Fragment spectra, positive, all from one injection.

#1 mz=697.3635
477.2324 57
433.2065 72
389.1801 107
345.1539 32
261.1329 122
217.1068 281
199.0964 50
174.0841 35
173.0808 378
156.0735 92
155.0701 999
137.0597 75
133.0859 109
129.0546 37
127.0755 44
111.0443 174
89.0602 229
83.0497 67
Tentative composition C32H57O16+. Another ion of the same compound would help confirm this. Elutes at 4.3 min.
Fragment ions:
- 83.0497 C5H7O+
- 89.0602 C4H9O2+
- 111.0443 C6H7O2+
- 127.0755 C7H11O2+
- 137.0597 C8H9O2+
- 199.0964 C10H15O4+
- 217.1068 C10H17O5+
- 261.1329 C12H21O6+
- 389.1801 C18H29O9+
- 433.2065 C20H33O10+
- 477.2324 C22H37O11+

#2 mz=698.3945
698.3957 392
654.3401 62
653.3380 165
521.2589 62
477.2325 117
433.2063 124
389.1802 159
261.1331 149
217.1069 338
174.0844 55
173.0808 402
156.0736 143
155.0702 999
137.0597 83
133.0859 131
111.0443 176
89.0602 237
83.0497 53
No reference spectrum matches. No formula scored well. Neutral losses: C2H7N to 653.3380. By mass alone: 89.0602 C4H9O2+, 83.0497 C5H7O+. Elutes at 4.3 min.

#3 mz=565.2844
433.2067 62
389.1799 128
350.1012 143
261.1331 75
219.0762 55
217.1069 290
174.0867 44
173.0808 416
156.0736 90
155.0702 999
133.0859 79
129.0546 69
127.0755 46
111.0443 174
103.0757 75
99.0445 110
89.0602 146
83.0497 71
Likely formula C26H44O13 ([M+H]+, ion C26H45O13+). Likely class: Carboxylic acids and derivatives. Elutes at 4.3 min.
Fragment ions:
- 83.0497 C5H7O+
- 89.0602 C4H9O2+
- 99.0445 C5H7O2+
- 103.0757 C5H11O2+
- 111.0443 C6H7O2+
- 127.0755 C7H11O2+
- 129.0546 C6H9O3+
- 217.1069 C10H17O5+
- 261.1331 C12H21O6+
- 389.1799 C18H29O9+ (C8H16O4 lost)
- 433.2067 C20H33O10+ (C6H12O3 lost)

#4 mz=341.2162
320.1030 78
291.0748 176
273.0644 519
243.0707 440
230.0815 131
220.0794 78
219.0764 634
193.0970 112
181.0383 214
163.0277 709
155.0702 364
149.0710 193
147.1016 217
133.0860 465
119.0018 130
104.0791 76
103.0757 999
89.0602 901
[M+H]+ of C15H32O8; a weak lead is COCCOCCOCCOCCOCCOCCOCCO or something close to it. Some main peaks are unassigned, so the spectrum may be mixed. Elutes at 4.3 min.

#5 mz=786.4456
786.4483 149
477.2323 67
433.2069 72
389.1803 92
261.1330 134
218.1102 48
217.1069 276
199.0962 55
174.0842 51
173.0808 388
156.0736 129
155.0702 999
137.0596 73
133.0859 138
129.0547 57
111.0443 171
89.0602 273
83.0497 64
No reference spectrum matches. No formula scored well. By mass alone: 89.0602 C4H9O2+, 83.0497 C5H7O+. Elutes at 4.3 min.

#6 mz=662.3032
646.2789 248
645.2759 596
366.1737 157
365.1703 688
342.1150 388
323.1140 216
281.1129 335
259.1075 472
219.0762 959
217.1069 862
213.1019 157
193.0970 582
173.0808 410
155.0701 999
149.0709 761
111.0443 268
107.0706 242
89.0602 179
Tentative composition C31H44N5O11+. Elutes at 4.3 min.
Fragment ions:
- 89.0602 C4H9O2+
- 107.0706 C4H11O3+
- 111.0443 C6H7O2+
- 149.0709 C8H9N2O+
- 193.0970 C10H13N2O2+
- 213.1019 C13H13N2O+
- 217.1069 C10H17O5+
- 219.0762 C11H11N2O3+
- 259.1075 C14H15N2O3+
- 281.1129 C13H17N2O5+
- 645.2759 C31H41N4O11+ (NH3 lost)

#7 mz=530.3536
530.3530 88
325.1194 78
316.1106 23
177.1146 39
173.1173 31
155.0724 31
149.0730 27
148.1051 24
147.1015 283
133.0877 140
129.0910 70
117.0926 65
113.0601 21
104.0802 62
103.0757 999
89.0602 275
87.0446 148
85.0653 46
[M+NH4]+ of C24H48O11; best candidate, uncertain: C=CCOCCOCCOCCOCCOCCOCCOCCOCCOCCOCCOC. Likely class: Organooxygen compounds. Elutes at 4.3 min.
Ranked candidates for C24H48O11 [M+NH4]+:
- 0.54 C=CCOCCOCCOCCOCCOCCOCCOCCOCCOCCOCCOC
- 0.03 C=COCCCOCCOCCOCCOCCOCCOCCOCCOCCOCCOC
- 0.43 not listed
Fragment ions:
- 85.0653 C5H9O+
- 87.0446 C4H7O2+
- 89.0602 C4H9O2+
- 103.0757 C5H11O2+
- 129.0910 C7H13O2+
- 147.1015 C7H15O3+
- 530.3530 precursor

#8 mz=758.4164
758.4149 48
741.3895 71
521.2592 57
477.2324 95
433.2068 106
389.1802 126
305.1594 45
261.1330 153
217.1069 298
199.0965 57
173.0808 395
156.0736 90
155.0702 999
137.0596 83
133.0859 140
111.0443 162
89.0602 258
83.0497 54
Tentative composition C34H64NO17+. Elutes at 4.3 min.
Fragment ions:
- 83.0497 C5H7O+
- 89.0602 C4H9O2+
- 111.0443 C6H7O2+
- 137.0596 C8H9O2+
- 199.0965 C10H15O4+
- 217.1069 C10H17O5+
- 261.1330 C12H21O6+
- 305.1594 C14H25O7+
- 389.1802 C18H29O9+
- 433.2068 C20H33O10+
- 477.2324 C22H37O11+
- 521.2592 C24H41O12+
- 741.3895 C34H61O17+ (NH3 lost)
- 758.4149 precursor

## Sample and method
Sample origin: Homo sapiens
Mass spectrometer: Q Exactive
Preparation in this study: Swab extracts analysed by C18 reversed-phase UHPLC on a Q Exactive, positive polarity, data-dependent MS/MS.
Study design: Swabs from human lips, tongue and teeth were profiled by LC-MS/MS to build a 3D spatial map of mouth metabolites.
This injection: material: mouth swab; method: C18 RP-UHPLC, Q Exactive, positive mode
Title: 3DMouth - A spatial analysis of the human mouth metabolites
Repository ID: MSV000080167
